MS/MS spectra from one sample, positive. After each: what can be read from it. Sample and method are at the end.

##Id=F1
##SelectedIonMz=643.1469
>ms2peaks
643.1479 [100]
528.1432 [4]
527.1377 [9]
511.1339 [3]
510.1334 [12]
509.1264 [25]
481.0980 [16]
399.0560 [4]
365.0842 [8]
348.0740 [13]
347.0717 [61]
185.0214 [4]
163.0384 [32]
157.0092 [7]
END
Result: Ranked ion formulas (unconfirmed): C25H32NaO18+, score 0.24. It comes off at 97 s.

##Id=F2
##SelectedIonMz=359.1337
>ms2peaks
198.0836 [8]
197.0799 [57] "C10H13O4+ (C6H10O5 lost)"
180.0728 [4]
179.0685 [28] "C10H11O3+ (C6H12O6 lost)"
152.0395 [8]
151.0749 [7] "C9H11O2+"
151.0376 [100] "C8H7O3+"
149.0586 [3]
125.0580 [12] "C7H9O2+"
73.0289 [2]
END
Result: Tentatively COc1cc(C(=O)CCOC2OC(CO)C(O)C(O)C2O)ccc1O or a related isomer (C16H22O9, [M+H]+). (p = 0.52). It comes off at 60 s.
Possible structures for C16H22O9 [M+H]+ (probability): COc1cc(C(=O)CCOC2OC(CO)C(O)C(O)C2O)ccc1O (0.10); none of these (0.90)

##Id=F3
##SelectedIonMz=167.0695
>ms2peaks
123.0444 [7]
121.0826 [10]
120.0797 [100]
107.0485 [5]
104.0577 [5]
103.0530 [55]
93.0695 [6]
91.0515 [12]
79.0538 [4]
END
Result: Precursor loses CH2O2 + H2O to 103.0530. Fragments with one fitting formula: 103.0530 C8H7+, 93.0695 C7H9+. It comes off at 31 s.

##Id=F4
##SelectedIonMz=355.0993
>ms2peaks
355.0982 [100] "precursor"
324.0760 [13]
219.0159 [7]
193.0460 [33] "C8H10NaO4+ (C6H10O5 lost)"
192.0372 [93]
185.0390 [8] "C6H10NaO5+ (C8H10O4 lost)"
177.0147 [17] "C7H6NaO4+ (C7H14O5 lost)"
164.0661 [8]
128.9842 [5]
END
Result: Tentatively Leonuriside A, COc1cc(O)cc(OC)c1OC1OC(CO)C(O)C(O)C1O or a related isomer (C14H20O9, [M+Na]+). Class: Organooxygen compounds. (p = 0.52). It comes off at 41 s.
Possible structures for C14H20O9 [M+Na]+ (probability): Leonuriside A, COc1cc(O)cc(OC)c1OC1OC(CO)C(O)C(O)C1O (0.32); Koaburaside, COc1cc(OC2OC(CO)C(O)C(O)C2O)cc(OC)c1O (0.16); none of these (0.52)

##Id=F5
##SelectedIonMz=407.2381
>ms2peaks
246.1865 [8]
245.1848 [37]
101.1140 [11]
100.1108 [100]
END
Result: Precursor loses C6H10O5 to 245.1848. Fragments with one fitting formula: 100.1108 C6H14N+. It comes off at 48 s.

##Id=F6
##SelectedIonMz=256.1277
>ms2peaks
256.1296 [4] "precursor"
196.0693 [3]
186.0768 [3]
184.0732 [3]
156.0820 [4]
155.0799 [100] "C7H11N2O2+ (C4H7NO2 lost)"
153.0650 [4] "C7H9N2O2+ (C4H9NO2 lost)"
128.0495 [2]
127.0842 [8] "C6H11N2O+ (C5H7NO3 lost)"
127.0488 [33] "C5H7N2O2+ (C6H11NO2 lost)"
125.0004 [3]
114.0534 [23] "C5H8NO2+ (C6H10N2O2 lost)"
109.0755 [7] "C6H9N2+ (C5H9NO4 lost)"
109.0388 [2]
97.0732 [3]
86.0585 [4]
83.0599 [7] "C4H7N2+ (C7H11NO4 lost)"
81.0437 [3]
END
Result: Likely formula C11H17N3O4 ([M+H]+, ion C11H18N3O4+). Class: Carboxylic acids and derivatives. (p = 0.80). It comes off at 21 s.

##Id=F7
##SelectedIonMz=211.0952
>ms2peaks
181.0847 [6] "C10H13O3+ (CH2O lost)"
180.0773 [8]
168.0659 [7]
167.0683 [100] "C9H11O3+ (C2H4O lost)"
166.0585 [13]
165.0544 [12] "C9H9O3+ (C2H6O lost)"
152.0421 [12]
151.0369 [15] "C8H7O3+ (C3H8O lost)"
149.0574 [8] "C9H9O2+ (C2H6O2 lost)"
137.0590 [12] "C8H9O2+ (C3H6O2 lost)"
123.0429 [38] "C7H7O2+ (C4H8O2 lost)"
121.0626 [15] "C8H9O+ (C3H6O3 lost)"
120.0179 [6]
106.0417 [8]
105.0700 [7] "C8H9+ (C3H6O4 lost)"
103.0530 [7] "C8H7+ (C3H8O4 lost)"
91.0539 [7] "C7H7+ (C4H8O4 lost)"
78.0446 [6]
END
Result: Likely formula C11H14O4 ([M+H]+, ion C11H15O4+). (p = 0.70). It comes off at 32 s.
Possible structures for C11H14O4 [M+H]+ (probability): 3-(4-hydroxy-3,5-dimethoxyphenyl)propanal, COc1cc(CCC=O)cc(OC)c1O (0.15); none of these (0.85)

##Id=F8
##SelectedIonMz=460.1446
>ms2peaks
383.0621 [3]
366.0550 [4]
365.0529 [19]
349.0872 [3]
157.0081 [3]
148.0459 [12]
147.0424 [100] "C9H7O2+"
119.0482 [7] "C8H7O+"
END
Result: Likely formula C19H22O12 ([M+NH4]+, ion C19H26NO12+). (p = 0.87). It comes off at 178 s.

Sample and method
Source given for the study: food metagenome
Acquired on: maXis
Preparation in this study: Food samples extracted following Global FoodOmics protocol; analysed by untargeted LC-MS/MS on a maXis qTOF instrument; injection volume and dilution vary.
Method: dilution 1x
Material: pear, with peel
Dataset: GFOP - subsets - Qemistree
